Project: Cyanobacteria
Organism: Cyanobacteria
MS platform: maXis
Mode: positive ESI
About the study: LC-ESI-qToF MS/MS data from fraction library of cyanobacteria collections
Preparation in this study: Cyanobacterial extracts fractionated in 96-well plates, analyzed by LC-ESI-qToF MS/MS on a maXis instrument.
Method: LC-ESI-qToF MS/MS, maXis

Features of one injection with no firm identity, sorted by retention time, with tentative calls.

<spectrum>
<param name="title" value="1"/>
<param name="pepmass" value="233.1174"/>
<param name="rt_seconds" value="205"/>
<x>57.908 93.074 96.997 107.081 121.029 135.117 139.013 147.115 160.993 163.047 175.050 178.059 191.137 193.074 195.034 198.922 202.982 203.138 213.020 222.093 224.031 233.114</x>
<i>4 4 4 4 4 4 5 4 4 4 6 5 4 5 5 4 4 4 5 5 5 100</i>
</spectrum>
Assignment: Tentative composition C12H18NaO3+. Another ion of the same compound would help confirm this.

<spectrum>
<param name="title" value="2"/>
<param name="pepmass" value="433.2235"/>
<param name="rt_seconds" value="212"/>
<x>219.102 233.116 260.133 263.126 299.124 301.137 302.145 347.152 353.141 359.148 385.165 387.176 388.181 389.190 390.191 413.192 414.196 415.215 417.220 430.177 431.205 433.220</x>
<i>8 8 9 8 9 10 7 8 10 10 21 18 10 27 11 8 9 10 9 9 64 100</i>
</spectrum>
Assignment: Tentative composition C22H34NaO7+. This scan alone may not settle the call.

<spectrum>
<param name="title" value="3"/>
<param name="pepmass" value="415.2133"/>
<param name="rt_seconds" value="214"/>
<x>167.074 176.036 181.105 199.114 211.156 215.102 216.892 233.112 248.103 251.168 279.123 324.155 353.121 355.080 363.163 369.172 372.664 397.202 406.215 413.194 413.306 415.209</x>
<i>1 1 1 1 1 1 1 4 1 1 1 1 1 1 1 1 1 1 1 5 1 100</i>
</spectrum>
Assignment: Tentative composition C24H31O6+. This scan alone may not settle the call.

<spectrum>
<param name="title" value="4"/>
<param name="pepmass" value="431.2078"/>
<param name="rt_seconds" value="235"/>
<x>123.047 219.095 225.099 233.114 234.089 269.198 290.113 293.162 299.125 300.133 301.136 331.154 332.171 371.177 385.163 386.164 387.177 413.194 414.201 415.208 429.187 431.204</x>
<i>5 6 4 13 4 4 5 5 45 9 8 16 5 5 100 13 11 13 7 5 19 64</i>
<label>"" "" "C8H17O7+" "" "" "" "" "C13H25O7+" "C16H20NaO4+" "" "" "" "" "" "C20H26NaO6+ (C2H6O lost)" "" "" "C22H30NaO6+ (H2O lost)" "" "" "" "C22H32NaO7+ (precursor)"</label>
</spectrum>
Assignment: Tentative composition C22H32NaO7+. This scan alone may not settle the call.

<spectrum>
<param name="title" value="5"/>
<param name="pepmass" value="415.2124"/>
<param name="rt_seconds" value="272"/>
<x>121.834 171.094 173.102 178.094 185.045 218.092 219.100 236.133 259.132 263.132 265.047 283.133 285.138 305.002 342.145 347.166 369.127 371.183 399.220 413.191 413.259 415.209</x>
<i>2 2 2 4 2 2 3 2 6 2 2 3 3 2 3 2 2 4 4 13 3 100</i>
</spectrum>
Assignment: Tentative composition C24H31O6+. This scan alone may not settle the call.

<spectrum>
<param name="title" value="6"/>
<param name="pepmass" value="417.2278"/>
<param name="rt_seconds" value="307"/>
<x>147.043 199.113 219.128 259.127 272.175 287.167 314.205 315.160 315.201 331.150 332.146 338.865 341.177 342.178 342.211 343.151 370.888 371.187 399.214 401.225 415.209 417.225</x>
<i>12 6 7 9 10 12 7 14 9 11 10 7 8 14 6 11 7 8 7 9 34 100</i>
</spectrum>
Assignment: Tentative composition C22H34NaO6+. This scan alone may not settle the call.

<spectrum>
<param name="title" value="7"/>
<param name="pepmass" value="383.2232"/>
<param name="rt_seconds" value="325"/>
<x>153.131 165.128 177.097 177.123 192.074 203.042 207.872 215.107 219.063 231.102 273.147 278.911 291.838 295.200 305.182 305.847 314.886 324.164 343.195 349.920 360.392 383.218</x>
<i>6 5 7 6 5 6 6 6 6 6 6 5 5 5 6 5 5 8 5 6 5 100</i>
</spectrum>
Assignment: Tentative composition C22H32NaO4+. Another ion of the same compound would help confirm this.

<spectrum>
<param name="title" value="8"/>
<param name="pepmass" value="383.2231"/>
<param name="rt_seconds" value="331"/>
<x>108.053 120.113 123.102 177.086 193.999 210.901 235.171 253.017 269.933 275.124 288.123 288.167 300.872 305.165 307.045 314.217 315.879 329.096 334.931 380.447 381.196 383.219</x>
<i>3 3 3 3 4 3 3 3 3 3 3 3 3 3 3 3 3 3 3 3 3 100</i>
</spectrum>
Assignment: Tentative composition C22H32NaO4+. Another ion of the same compound would help confirm this.

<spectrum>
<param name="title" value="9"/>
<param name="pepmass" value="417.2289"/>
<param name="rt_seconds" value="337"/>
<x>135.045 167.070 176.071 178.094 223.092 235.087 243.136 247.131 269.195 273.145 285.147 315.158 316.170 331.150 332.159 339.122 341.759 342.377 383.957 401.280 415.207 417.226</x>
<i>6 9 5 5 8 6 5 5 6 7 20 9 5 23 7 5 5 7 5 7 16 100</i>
<label>"C8H7O2+" "" "" "" "C10H16NaO4+" "" "" "" "" "C15H22NaO3+" "C16H22NaO3+" "" "" "" "" "" "" "" "" "" "" "C22H34NaO6+ (precursor)"</label>
</spectrum>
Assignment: Tentative composition C22H34NaO6+. This scan alone may not settle the call.

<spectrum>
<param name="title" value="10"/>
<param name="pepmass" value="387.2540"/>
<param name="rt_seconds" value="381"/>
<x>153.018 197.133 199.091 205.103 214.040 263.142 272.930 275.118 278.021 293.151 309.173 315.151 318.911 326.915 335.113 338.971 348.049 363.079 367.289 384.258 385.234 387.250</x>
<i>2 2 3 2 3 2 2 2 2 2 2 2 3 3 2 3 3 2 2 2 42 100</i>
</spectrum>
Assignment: Tentative composition C24H35O4+. Another ion of the same compound would help confirm this.

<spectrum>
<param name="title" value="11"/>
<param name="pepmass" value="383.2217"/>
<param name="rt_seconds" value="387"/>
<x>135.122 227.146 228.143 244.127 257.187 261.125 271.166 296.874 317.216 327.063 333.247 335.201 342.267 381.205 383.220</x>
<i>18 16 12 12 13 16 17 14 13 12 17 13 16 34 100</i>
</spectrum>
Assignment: Tentative composition C22H32NaO4+. This scan alone may not settle the call.

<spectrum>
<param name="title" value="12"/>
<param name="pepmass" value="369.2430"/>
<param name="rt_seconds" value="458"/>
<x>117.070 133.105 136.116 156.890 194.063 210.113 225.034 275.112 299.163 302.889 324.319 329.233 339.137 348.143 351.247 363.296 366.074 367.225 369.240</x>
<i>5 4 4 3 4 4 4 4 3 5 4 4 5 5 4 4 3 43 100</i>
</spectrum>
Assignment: Tentative composition C22H34NaO3+. This scan alone may not settle the call.

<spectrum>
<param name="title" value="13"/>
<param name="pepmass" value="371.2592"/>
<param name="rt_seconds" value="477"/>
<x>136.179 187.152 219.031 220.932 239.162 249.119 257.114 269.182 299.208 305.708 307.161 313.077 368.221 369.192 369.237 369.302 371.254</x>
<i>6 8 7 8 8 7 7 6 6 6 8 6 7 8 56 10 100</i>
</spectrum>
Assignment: Tentative composition C24H35O3+. This scan alone may not settle the call.

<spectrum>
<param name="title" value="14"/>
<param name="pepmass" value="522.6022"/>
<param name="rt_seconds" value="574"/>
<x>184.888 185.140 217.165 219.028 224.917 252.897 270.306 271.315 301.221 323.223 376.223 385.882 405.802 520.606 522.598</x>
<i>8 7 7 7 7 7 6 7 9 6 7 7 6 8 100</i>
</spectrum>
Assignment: Tentative composition C36H76N+. This scan alone may not settle the call.

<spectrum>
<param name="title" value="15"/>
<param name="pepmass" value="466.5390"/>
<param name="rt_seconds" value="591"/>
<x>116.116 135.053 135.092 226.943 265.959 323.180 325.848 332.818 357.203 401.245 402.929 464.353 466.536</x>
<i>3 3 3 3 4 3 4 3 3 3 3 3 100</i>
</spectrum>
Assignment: Tentative composition C32H68N+. This scan alone may not settle the call.

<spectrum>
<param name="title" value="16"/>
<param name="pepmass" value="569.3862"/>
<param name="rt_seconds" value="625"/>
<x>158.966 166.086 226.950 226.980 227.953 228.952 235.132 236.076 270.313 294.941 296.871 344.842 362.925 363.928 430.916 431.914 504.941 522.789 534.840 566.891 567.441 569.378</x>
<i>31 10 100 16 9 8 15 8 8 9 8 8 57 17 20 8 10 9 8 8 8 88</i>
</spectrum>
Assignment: Tentative composition C33H54NaO6+. Another ion of the same compound would help confirm this. Some main peaks are unassigned, so the spectrum may be mixed.

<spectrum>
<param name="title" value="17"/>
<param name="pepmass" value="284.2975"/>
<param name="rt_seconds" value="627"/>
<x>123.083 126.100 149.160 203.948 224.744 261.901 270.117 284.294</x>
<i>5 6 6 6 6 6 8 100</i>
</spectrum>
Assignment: Tentative composition C18H38NO+. This scan alone may not settle the call.

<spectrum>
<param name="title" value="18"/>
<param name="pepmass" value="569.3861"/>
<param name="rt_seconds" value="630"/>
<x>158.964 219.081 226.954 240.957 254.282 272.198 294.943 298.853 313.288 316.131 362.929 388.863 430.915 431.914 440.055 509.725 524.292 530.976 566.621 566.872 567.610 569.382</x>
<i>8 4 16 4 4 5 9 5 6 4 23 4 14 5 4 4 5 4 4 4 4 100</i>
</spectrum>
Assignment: Tentative composition C33H54NaO6+. Another ion of the same compound would help confirm this.

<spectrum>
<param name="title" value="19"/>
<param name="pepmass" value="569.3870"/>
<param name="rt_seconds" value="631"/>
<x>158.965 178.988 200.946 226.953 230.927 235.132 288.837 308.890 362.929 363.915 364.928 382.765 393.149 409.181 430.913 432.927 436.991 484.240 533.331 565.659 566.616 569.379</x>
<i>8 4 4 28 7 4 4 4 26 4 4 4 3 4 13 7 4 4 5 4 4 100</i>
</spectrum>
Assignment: Tentative composition C33H54NaO6+. Another ion of the same compound would help confirm this.

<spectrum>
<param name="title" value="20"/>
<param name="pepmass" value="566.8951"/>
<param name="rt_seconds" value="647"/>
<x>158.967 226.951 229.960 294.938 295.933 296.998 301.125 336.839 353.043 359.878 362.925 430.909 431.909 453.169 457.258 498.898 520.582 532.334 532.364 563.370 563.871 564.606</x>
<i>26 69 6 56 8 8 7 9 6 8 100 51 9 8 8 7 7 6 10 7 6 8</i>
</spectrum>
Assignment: Reads as inorganic or metal-containing ion.

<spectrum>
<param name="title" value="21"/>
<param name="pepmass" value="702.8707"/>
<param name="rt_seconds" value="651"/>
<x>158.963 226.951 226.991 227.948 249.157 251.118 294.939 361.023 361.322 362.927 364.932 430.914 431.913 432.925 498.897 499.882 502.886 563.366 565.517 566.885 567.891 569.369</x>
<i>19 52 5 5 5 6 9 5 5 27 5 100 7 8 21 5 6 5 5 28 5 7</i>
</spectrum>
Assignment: Likely salt cluster ion: C10H6O16F6Na9+. This scan alone may not settle the call.

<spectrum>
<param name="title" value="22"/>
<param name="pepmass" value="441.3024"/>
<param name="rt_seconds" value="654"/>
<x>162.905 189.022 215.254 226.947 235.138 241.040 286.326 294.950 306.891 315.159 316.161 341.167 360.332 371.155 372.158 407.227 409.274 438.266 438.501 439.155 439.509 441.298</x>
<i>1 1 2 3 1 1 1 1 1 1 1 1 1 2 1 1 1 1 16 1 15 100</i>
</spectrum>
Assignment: Tentative composition C26H42NaO4+. This scan alone may not settle the call.
